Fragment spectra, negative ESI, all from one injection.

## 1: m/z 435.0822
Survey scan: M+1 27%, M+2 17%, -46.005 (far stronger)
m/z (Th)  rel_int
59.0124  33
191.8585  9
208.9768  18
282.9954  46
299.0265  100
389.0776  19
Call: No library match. Tentative formulas, best first: C14H19N4O10S-, score 0.09. Losses from the precursor: CH2O2 to 389.0776. tR 132 s.

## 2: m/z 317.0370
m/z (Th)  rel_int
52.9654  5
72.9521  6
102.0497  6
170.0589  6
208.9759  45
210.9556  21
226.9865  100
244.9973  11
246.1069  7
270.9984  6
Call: Reads as inorganic or metal-containing ion. Confidence 0.80. tR 132 s.

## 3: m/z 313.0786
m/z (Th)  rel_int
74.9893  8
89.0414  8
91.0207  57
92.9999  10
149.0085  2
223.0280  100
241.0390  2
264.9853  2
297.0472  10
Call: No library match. Tentative formulas, best first: C14H18ClN2O2S-, score 0.25. tR 133 s.

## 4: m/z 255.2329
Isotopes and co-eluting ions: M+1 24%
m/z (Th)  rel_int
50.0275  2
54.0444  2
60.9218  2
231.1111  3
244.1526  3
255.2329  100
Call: Tentative composition C16H31O2-. tR 134 s.

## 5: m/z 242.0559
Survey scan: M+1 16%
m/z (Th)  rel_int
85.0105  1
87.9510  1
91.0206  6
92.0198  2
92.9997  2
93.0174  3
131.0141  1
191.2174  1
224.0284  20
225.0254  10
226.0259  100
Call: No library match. Tentative formulas, best first: C12H8N3O3-, score 0.77. If right, neutral C12H9N3O3, [M-H]-. tR 135 s.

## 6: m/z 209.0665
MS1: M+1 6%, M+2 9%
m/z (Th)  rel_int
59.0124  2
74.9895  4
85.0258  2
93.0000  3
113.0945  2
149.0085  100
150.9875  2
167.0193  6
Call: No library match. Tentative formulas, best first: C6H8F3N4O-, score 0.67. If right, neutral C6H9F3N4O, [M-H]-. tR 144 s.

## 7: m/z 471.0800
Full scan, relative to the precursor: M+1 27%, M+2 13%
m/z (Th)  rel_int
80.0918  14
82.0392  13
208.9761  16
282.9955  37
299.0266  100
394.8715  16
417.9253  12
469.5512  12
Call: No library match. Tentative formulas, best first: C16H23O14S-, score 0.14. tR 144 s.

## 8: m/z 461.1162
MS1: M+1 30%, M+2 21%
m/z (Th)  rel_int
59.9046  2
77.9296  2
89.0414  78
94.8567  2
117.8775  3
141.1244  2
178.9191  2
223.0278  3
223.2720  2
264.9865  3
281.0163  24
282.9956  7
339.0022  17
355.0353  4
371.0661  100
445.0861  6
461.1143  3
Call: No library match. Tentative formulas, best first: C25H19ClFN4O2-, score 0.15. tR 147 s.

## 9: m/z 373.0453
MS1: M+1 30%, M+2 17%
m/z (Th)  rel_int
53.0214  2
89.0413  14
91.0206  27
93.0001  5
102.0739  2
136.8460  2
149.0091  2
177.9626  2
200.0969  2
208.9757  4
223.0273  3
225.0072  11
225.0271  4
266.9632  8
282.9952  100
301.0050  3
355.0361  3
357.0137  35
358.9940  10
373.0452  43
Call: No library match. Tentative formulas, best first: C12H13N4O8S-, score 0.20. tR 147 s.

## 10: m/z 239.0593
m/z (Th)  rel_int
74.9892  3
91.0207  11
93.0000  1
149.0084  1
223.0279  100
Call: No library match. Tentative formulas, best first: C11H12ClN2O2-, score 0.65. If right, neutral C11H13ClN2O2, [M-H]-. tR 148 s.

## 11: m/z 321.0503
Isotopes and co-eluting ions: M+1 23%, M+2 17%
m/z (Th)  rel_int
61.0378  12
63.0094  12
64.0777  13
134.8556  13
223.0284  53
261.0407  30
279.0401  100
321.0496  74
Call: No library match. Tentative formulas, best first: C10H14N2O8P-, score 0.13. Losses from the precursor: C2H2O to 279.0401. tR 149 s.

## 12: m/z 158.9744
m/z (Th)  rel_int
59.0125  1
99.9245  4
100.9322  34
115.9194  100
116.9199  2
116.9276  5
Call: Reads as inorganic or metal-containing ion. Confidence 0.80. tR 153 s.

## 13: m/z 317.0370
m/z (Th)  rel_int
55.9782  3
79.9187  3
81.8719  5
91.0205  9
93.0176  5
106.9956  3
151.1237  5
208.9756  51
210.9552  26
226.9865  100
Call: Reads as inorganic or metal-containing ion. Confidence 0.80. tR 154 s.

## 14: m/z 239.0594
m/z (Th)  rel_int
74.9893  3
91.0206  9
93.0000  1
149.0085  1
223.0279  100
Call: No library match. Tentative formulas, best first: C11H12ClN2O2-, score 0.65. If right, neutral C11H13ClN2O2, [M-H]-. tR 157 s.

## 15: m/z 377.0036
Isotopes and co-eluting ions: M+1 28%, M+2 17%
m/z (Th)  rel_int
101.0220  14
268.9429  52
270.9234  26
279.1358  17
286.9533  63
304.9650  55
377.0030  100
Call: Reads as inorganic or metal-containing ion. Confidence 0.80. tR 157 s.

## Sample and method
Organism or sample type: Homo sapiens
Instrument: Thermo Scientific Q Exactive Orbitrap
This injection: method: lipidomics negative mode; material: cerebrospinal fluid; time: run-in end (before transplantation); clinical group: secondary progressive multiple sclerosis; treatment: intracerebroventricular transplantation of allogeneic neural stem cells; time group: REND
Study: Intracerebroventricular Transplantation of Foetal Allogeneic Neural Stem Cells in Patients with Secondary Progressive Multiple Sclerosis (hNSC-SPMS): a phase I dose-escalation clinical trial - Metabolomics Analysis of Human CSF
